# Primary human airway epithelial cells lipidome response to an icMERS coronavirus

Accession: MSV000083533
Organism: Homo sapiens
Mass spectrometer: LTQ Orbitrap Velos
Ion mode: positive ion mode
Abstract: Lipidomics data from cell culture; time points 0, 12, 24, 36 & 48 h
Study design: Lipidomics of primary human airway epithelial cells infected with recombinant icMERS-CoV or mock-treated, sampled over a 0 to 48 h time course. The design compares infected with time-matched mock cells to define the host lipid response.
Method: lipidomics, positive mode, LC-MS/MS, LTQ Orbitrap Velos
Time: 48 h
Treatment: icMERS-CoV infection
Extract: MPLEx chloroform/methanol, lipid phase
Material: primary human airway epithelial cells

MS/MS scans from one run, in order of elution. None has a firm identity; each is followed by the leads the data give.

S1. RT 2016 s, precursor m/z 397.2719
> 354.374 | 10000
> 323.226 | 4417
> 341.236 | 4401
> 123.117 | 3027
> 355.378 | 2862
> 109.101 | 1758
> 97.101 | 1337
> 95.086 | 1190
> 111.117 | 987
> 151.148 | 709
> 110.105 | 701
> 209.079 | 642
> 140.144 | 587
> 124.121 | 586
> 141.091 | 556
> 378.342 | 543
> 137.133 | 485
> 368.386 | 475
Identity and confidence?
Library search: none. No confident formula. Fragments with one fitting formula: 151.148 C11H19+, 140.144 C9H18N+, 123.117 C9H15+, 111.117 C8H15+, 109.101 C8H13+, 97.101 C7H13+, 95.086 C7H11+.

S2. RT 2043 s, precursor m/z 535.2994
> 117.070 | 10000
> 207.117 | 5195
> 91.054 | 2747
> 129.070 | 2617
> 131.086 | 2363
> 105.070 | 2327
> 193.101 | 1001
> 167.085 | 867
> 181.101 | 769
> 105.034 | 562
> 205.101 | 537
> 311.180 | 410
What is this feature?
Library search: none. Ranked ion formulas (unconfirmed): C40H39O+, score 0.26. Fragments with one fitting formula: 131.086 C10H11+, 129.070 C10H9+, 117.070 C9H9+, 105.070 C8H9+, 91.054 C7H7+. Often a marker: 91.054 (benzyl or tropylium); isomers are possible.

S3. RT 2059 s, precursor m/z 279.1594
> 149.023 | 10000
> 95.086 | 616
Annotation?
Ion C16H23O4+, likely [M+H]+ of C16H22O4; structure open. Likely class: Benzene and substituted derivatives.
Candidates for C16H22O4 [M+H]+, with the chance of each: Dibutyl phthalate, CCCCOC(=O)c1ccccc1C(=O)OCCCC (0.30); Diisobutyl phthalate, CC(C)COC(=O)c1ccccc1C(=O)OCC(C)C (0.07); MEHP, CCCCC(CC)COC(=O)c1ccccc1C(=O)O (0.05); not listed (0.58)
Peaks: 95.086 C7H11+ loss of C9H12O4; 149.023 C8H5O3+ loss of C8H18O

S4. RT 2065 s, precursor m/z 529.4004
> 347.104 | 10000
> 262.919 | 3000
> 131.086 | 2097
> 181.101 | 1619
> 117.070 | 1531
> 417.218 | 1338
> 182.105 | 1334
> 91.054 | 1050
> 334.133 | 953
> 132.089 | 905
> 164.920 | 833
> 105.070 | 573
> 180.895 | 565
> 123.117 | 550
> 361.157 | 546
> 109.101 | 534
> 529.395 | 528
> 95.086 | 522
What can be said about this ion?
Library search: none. No confident formula. Fragments with one fitting formula: 131.086 C10H11+, 123.117 C9H15+, 117.070 C9H9+, 109.101 C8H13+, 105.070 C8H9+, 95.086 C7H11+, 91.054 C7H7+.

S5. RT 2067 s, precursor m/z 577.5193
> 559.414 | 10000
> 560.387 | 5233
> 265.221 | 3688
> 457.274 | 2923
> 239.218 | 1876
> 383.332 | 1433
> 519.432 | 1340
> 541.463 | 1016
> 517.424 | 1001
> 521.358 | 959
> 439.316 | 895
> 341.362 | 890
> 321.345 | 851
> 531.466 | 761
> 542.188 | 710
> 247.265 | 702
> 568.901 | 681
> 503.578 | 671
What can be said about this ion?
The ion is C37H69O4+. A better scan would help confirm this.

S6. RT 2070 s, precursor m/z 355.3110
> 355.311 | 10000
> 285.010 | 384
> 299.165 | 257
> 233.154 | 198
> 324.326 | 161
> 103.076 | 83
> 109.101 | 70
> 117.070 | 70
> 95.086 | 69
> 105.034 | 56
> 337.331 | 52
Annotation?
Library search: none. No confident formula. Fragments with one fitting formula: 117.070 C9H9+, 109.101 C8H13+, 95.086 C7H11+.

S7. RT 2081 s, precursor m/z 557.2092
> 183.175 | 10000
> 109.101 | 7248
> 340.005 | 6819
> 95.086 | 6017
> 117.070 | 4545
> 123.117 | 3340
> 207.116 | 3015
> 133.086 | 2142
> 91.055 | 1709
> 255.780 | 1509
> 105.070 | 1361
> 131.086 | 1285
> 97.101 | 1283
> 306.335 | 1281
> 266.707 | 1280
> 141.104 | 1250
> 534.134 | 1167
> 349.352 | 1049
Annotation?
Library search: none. Ranked ion formulas (unconfirmed): C23H33N4O12+, score 0.08. Fragments with one fitting formula: 131.086 C10H11+, 123.117 C9H15+, 117.070 C9H9+, 109.101 C8H13+, 105.070 C8H9+, 97.101 C7H13+, 95.086 C7H11+, 91.055 C7H7+. Often a marker: 91.055 (benzyl or tropylium); isomers are possible.

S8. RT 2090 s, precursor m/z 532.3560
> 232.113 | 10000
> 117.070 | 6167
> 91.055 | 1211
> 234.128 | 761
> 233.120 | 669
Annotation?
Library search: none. No confident formula. Fragments with one fitting formula: 117.070 C9H9+, 91.055 C7H7+.

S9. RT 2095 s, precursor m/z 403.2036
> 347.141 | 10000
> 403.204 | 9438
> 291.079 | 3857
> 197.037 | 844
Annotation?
Tentative composition C23H32O4P+.
Candidates for C23H31O4P [M+H]+, with the chance of each: Cc1cc2c(c(C(C)(C)C)c1)OP(=O)(O)Oc1c(cc(C)cc1C(C)(C)C)C2 (0.29); not listed (0.71)
Peaks: 197.037 C9H10O3P+; 291.079 C15H16O4P+ loss of C8H16; 347.141 C19H24O4P+ loss of C4H8; 403.204 precursor

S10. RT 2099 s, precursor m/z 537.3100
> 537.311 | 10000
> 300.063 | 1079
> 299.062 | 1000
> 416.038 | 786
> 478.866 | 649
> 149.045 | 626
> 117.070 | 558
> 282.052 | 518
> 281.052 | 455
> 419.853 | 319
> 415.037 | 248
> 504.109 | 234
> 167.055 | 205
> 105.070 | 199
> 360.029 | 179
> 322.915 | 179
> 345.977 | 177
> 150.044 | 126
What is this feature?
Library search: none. No confident formula. Fragments with one fitting formula: 117.070 C9H9+, 105.070 C8H9+.

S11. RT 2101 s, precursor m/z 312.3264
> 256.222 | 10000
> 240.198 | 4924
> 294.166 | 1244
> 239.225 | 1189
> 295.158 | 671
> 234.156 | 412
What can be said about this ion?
The ion is C20H42NO+. A better scan would help confirm this.

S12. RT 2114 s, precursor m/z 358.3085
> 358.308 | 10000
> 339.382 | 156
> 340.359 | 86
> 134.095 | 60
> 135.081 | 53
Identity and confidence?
Tentative composition C22H41NNaO+. Another ion of the same compound would help confirm this.

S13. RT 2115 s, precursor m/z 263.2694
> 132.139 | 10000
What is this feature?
Tentative composition C14H35N2O2+.
Peaks: 132.139 C7H18NO+ loss of C7H17NO

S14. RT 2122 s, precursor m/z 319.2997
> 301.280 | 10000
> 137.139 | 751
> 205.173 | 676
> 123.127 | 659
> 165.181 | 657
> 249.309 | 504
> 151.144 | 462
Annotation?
The ion is C22H39O+. A better scan would help confirm this. Some main peaks are unassigned, so the spectrum may be mixed.

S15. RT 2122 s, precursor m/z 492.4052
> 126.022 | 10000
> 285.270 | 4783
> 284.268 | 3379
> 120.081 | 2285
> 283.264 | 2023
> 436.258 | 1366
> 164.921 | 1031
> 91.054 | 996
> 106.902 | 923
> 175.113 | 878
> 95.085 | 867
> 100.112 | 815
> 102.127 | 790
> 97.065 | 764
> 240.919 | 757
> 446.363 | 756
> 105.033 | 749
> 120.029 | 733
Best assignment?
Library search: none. No confident formula. Fragments with one fitting formula: 120.081 C8H10N+, 102.127 C6H16N+, 100.112 C6H14N+, 97.065 C6H9O+, 95.085 C7H11+, 91.054 C7H7+. Often a marker: 120.081 (phenylalanine immonium); isomers are possible.

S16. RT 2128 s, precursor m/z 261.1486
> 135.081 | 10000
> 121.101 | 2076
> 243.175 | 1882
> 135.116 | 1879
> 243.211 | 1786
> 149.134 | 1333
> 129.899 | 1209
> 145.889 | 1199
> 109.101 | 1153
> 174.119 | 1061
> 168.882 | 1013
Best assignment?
The ion is C16H21O3+. A better scan would help confirm this.
Peaks: 109.101 C8H13+ loss of C8H8O3; 121.101 C9H13+ loss of C7H8O3; 135.081 C9H11O+ loss of C7H10O2; 135.116 C10H15+ loss of C6H6O3

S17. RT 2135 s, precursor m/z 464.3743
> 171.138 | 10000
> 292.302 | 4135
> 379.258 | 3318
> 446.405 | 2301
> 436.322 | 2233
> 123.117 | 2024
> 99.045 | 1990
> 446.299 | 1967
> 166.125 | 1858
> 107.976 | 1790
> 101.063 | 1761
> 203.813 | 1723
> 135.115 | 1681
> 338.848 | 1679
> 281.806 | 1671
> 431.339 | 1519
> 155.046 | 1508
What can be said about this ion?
Tentative composition C28H50NO4+.

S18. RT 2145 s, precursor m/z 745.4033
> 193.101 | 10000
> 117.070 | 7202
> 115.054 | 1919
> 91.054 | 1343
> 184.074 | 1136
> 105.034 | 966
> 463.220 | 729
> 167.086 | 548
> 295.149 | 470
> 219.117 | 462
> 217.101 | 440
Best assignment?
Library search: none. Ranked ion formulas (unconfirmed): C37H61O15+, score 0.14. Fragments with one fitting formula: 117.070 C9H9+, 115.054 C9H7+, 91.054 C7H7+.

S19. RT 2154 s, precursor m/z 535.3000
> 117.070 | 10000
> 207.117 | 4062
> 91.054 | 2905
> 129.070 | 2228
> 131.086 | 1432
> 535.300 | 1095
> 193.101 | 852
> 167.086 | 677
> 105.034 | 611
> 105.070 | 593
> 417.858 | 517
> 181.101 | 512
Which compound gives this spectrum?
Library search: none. Ranked ion formulas (unconfirmed): C40H39O+, score 0.21. Fragments with one fitting formula: 131.086 C10H11+, 129.070 C10H9+, 117.070 C9H9+, 105.070 C8H9+, 91.054 C7H7+. Often a marker: 91.054 (benzyl or tropylium); isomers are possible.

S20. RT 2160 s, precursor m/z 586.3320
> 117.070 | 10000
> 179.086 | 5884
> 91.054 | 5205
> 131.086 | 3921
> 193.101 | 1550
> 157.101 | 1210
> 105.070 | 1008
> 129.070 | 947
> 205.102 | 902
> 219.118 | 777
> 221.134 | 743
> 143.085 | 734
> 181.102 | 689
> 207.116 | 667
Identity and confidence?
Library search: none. Ranked ion formulas (unconfirmed): C28H48N3O10+, score 0.09. Fragments with one fitting formula: 157.101 C12H13+, 143.085 C11H11+, 131.086 C10H11+, 129.070 C10H9+, 117.070 C9H9+, 105.070 C8H9+, 91.054 C7H7+. Often a marker: 91.054 (benzyl or tropylium); isomers are possible.

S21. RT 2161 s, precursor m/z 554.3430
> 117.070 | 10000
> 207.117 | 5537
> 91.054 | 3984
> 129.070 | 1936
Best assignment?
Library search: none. Ranked ion formulas (unconfirmed): C40H44NO+, score 0.36; C26H53NO9P+, score 0.14; C28H48N3O8+, score 0.13. Fragments with one fitting formula: 129.070 C10H9+, 117.070 C9H9+, 91.054 C7H7+. Often a marker: 91.054 (benzyl or tropylium); isomers are possible.

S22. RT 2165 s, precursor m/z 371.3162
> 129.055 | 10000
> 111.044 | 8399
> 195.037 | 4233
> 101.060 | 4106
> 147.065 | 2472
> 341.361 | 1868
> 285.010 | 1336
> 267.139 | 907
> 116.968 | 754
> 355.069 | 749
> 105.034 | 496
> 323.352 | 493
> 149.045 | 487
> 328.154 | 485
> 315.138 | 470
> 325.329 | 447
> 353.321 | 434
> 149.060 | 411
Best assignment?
Likely Di(2-ethylhexyl) adipate, CCCCC(CC)COC(=O)CCCCC(=O)OCC(CC)CCCC (C22H42O4, [M+H]+). Likely class: Fatty Acyls.
Candidates for C22H42O4 [M+H]+, with the chance of each: Di(2-ethylhexyl) adipate, CCCCC(CC)COC(=O)CCCCC(=O)OCC(CC)CCCC (0.75); Dioctyl adipate, CCCCCCCCOC(=O)CCCCC(=O)OCCCCCCCC (0.05); not listed (0.20)
Peaks: 101.060 C5H9O2+; 105.034 C7H5O+; 111.044 C6H7O2+; 129.055 C6H9O3+; 147.065 C6H11O4+

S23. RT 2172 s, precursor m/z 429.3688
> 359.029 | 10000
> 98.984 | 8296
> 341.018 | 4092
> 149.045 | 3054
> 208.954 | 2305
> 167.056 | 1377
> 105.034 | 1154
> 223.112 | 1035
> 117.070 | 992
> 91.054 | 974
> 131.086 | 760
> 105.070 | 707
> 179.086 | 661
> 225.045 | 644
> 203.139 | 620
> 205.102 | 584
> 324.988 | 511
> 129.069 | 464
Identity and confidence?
Likely siloxane background ion.

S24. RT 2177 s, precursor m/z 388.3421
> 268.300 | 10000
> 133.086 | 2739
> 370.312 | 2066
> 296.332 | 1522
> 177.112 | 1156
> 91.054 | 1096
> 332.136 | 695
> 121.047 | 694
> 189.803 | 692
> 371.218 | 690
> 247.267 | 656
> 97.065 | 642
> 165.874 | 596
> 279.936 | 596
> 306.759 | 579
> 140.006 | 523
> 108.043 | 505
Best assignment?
Tentative composition C22H46NO4+.
Peaks: 91.054 C7H7+; 97.065 C6H9O+; 268.300 C18H38N+ loss of C4H8O4; 296.332 C20H42N+ loss of C2H4O4

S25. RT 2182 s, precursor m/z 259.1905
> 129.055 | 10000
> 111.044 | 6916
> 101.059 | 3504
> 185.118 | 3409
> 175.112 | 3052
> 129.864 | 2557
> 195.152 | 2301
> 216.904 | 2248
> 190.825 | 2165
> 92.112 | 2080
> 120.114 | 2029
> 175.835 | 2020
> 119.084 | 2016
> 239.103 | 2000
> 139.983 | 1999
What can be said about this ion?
Likely dibutyladipate, CCCCOC(=O)CCCCC(=O)OCCCC or a close isomer (C14H26O4, [M+H]+). Likely class: Fatty Acyls.
Candidates for C14H26O4 [M+H]+, with the chance of each: dibutyladipate, CCCCOC(=O)CCCCC(=O)OCCCC (0.39); Diisobutyl adipate, CC(C)COC(=O)CCCCC(=O)OCC(C)C (0.12); 1-O-butyl 6-O-(2-methylpropyl) hexanedioate, CCCCOC(=O)CCCCC(=O)OCC(C)C (0.05); not listed (0.44)
Peaks: 101.059 C5H9O2+ loss of C9H18O2; 111.044 C6H7O2+ loss of C8H20O2; 129.055 C6H9O3+ loss of C8H18O; 175.112 C12H15O+ loss of C2H12O3; 185.118 C10H17O3+ loss of C4H10O
